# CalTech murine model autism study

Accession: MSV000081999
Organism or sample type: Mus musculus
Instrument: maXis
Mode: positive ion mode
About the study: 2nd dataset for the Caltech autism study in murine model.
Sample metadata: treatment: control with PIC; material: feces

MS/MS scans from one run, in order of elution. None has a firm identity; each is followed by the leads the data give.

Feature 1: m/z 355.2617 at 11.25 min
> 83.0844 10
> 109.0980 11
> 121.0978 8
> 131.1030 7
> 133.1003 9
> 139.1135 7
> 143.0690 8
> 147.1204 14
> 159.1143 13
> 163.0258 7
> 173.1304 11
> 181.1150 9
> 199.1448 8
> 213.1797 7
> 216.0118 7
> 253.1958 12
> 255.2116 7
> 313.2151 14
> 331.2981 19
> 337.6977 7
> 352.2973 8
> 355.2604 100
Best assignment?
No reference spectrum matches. No formula scored well. Losses from the precursor: C3H6 to 313.2151. Small ions: 133.1003 C10H13+, 83.0844 C6H11+.

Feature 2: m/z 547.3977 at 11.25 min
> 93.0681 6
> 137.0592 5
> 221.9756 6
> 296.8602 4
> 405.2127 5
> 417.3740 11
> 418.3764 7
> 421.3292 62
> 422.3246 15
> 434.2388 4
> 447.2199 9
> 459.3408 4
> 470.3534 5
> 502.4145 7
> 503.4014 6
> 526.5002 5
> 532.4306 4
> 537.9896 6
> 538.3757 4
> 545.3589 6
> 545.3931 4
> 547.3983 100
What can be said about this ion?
Tentative composition C33H55O6+. Estimated probability 0.59.

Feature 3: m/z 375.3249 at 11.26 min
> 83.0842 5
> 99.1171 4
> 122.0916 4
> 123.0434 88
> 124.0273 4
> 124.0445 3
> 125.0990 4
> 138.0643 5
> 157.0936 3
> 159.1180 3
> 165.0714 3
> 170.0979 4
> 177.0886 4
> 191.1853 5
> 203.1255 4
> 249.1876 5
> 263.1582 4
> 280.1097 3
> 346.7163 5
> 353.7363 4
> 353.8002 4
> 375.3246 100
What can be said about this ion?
Tentative composition C25H43O2+. Estimated probability 0.59.

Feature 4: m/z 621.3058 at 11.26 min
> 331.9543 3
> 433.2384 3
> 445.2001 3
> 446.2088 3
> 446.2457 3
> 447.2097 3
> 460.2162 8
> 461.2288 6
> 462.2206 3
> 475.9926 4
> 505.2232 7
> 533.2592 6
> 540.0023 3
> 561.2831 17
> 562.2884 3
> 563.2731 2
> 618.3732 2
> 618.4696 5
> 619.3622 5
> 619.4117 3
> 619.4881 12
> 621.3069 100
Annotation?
Tentative composition C37H41N4O5+. Class: Tetrapyrroles and derivatives. Estimated probability 0.73.
Structure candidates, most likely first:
  C=Cc1c(C)c2cc3nc(c4c5[nH]c(cc6nc(cc1[nH]2)C(C)=C6CC)c(C)c5C(=C)C4(O)C(=O)OC)C(CCC(=O)OCC)C3 as [M+H]+, p=14%
  C=Cc1c(C)c2cc3nc(c(CC(=O)OC)c4nc(cc5[nH]c(cc1[nH]2)c(C)c5CC)C(C)=C4C(=O)OC)C(CCC(=O)OC)C3C as [M+H-H2O]+, p=4%
  not listed, p=82%

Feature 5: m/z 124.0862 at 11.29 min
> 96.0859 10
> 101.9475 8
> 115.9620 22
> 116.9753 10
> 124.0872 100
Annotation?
Tentative composition C6H10N3+.

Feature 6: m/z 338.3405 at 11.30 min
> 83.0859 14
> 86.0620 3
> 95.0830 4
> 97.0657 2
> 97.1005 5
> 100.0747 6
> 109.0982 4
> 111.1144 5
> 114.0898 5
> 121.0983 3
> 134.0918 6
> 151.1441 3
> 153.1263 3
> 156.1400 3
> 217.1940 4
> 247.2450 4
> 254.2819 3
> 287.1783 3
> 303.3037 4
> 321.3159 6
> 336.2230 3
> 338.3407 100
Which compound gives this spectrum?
Likely the lipid FA 22:1 amide (C22H43NO, [M+H]+).

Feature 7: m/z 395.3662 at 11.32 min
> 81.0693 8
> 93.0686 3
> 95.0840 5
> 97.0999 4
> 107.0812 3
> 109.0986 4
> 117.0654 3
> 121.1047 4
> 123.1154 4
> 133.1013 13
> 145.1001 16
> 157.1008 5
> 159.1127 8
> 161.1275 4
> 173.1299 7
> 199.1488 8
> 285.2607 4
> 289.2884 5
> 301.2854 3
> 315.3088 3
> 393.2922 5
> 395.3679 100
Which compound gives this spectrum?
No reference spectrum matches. Formula candidates: C29H47+ (score 0.47, explains 40%). Small ions: 145.1001 C11H13+, 133.1013 C10H13+, 81.0693 C6H9+.

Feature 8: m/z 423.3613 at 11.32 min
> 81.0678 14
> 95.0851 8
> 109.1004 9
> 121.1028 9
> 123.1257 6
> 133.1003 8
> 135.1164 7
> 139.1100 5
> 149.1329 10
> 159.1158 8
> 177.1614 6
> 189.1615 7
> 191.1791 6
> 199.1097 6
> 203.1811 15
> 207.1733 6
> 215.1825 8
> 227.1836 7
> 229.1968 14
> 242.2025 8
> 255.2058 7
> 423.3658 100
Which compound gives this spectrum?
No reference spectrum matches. No formula scored well. Small ions: 159.1158 C12H15+, 133.1003 C10H13+, 109.1004 C8H13+.

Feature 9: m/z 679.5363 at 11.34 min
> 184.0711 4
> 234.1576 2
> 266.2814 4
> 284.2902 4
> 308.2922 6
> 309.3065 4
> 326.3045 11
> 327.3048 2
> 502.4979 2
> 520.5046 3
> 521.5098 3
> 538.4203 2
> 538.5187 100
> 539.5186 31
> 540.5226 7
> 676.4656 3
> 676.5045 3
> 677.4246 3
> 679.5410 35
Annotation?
Tentatively the lipid PE-Cer 34:0;O3 (C36H75N2O7P, [M+H]+). Estimated probability 0.61.

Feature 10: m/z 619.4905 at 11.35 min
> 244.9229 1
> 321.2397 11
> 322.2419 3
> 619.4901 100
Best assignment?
Tentative composition C36H68NaO6+. A better scan would help confirm this. Estimated probability 0.80.

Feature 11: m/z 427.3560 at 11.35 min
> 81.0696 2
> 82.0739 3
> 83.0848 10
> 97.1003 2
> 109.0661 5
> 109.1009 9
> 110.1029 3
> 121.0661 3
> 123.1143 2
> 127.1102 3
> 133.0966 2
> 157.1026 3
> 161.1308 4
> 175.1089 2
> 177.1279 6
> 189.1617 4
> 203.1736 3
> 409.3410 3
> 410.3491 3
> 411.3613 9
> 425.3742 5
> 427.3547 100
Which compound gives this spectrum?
Fragment formulas: 161.1308 C12H17+, 127.1102 C8H15O+, 109.1009 C8H13+, 83.0848 C6H11+. The ion is C29H47O2+.

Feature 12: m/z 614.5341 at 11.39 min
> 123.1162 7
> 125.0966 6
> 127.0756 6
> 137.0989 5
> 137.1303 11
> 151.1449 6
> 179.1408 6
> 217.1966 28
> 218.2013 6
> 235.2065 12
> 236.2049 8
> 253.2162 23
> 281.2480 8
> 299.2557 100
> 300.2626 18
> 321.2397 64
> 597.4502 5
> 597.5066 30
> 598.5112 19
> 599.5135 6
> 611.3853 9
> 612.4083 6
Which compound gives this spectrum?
Tentative composition C36H72NO6+. Another ion of the same compound would help confirm this. Estimated probability 0.76.

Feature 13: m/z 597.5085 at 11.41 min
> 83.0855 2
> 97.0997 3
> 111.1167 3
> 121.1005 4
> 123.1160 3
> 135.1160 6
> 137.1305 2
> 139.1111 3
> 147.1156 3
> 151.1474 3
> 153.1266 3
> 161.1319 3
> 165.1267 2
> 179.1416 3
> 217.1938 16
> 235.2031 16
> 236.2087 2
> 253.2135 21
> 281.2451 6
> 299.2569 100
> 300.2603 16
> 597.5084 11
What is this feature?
Tentative composition C36H69O6+. Estimated probability 0.81.

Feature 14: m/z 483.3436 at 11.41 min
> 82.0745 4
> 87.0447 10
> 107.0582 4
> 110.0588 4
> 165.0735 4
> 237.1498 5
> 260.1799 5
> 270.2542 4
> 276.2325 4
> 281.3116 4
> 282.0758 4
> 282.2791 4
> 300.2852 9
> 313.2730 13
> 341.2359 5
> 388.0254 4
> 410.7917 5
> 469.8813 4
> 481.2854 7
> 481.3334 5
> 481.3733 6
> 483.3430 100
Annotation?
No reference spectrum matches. No formula scored well.

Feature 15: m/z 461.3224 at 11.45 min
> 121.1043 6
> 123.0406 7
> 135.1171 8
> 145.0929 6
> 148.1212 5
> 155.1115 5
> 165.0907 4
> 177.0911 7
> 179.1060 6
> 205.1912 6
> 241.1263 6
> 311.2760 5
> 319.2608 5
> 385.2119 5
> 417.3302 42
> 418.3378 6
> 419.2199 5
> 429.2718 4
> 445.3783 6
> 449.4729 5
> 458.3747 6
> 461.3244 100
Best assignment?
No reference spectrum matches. No formula scored well. Small ions: 165.0907 C10H13O2+.

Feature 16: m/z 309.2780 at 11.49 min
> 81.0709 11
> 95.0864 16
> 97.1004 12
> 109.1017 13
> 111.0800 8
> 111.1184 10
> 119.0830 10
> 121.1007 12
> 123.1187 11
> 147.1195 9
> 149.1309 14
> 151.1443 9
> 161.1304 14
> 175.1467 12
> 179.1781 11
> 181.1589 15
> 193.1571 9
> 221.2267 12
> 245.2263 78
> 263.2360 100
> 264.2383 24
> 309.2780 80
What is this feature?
Tentative composition C20H37O2+. A better scan would help confirm this. Estimated probability 0.81.

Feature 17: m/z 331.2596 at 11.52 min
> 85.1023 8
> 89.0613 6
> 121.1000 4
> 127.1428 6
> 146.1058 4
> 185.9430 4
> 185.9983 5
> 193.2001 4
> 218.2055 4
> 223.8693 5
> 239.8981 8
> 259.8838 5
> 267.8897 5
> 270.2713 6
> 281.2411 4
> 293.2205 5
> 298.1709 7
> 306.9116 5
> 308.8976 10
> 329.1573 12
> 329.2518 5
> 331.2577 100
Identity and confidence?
The ion is C20H36NaO2+. Another ion of the same compound would help confirm this.

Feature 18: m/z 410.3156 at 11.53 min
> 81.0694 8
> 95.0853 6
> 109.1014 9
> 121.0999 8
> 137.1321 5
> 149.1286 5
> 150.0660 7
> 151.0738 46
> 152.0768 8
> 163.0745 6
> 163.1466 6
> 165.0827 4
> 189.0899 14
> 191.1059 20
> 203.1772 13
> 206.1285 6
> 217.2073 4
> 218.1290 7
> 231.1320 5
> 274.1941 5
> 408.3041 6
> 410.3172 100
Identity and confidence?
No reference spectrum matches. No formula scored well. Small ions: 121.0999 C9H13+, 109.1014 C8H13+, 81.0694 C6H9+.

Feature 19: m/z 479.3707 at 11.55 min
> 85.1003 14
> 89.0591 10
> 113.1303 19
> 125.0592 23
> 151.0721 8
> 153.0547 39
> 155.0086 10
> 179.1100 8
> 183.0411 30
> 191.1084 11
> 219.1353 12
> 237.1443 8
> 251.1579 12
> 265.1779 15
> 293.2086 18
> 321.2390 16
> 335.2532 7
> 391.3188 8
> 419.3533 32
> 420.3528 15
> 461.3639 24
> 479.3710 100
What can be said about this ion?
Fragments: 293.2086 C18H29O3+, 153.0547 C8H9O3+, 125.0592 C7H9O2+. Tentative composition C29H51O5+.

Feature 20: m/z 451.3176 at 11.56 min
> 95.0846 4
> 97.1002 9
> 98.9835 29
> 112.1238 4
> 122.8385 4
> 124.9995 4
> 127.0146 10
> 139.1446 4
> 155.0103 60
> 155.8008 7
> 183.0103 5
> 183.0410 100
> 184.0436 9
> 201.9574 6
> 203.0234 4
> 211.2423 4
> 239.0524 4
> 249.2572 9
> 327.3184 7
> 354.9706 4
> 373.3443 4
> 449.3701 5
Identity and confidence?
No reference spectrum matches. Formula candidates: C23H48O6P+ (score 0.43, explains 57%). Small ions: 97.1002 C7H13+.

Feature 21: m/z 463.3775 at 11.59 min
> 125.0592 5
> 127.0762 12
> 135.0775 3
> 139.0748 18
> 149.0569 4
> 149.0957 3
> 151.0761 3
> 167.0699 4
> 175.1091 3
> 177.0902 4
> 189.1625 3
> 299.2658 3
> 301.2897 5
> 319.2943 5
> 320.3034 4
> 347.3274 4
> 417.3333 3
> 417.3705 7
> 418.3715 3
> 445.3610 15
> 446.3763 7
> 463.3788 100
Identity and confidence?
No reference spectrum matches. No formula scored well. Losses from the precursor: CH2O2 to 417.3705. Small ions: 167.0699 C9H11O3+, 149.0957 C10H13O+, 125.0592 C7H9O2+.

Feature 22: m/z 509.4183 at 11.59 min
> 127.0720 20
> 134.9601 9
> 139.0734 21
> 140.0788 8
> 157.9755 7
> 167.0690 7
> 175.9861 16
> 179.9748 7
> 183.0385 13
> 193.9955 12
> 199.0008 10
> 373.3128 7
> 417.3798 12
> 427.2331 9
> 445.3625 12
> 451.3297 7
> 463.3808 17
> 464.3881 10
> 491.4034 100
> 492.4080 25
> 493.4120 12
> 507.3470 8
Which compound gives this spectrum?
The ion is C31H57O5+. A better scan would help confirm this. Much of the strong signal is not assigned to this ion.
